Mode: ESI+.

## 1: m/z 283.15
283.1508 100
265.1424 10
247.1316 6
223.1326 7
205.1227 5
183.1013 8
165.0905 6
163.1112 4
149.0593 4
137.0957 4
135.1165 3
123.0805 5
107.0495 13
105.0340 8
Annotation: Best ion formula, uncertain: C19H21O2+. What was isolated is the M+2 isotope of that ion. (p = 0.62). Observed at 2.6 min.

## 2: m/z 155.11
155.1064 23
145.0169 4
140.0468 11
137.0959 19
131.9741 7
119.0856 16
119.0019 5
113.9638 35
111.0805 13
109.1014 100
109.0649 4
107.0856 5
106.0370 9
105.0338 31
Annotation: No formula scored well. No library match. Observed at 2.6 min.

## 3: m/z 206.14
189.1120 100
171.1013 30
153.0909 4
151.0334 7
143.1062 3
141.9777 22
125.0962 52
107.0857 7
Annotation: No formula scored well. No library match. Observed at 2.6 min.

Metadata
Organisms in the study include: Homo sapiens, Felis catus
Mass spectrometer: qExactive
Sample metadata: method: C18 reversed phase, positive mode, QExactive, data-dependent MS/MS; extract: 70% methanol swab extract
Data set: Fermentation Festival Samples GNPS
Keywords: Fermentation
Accession: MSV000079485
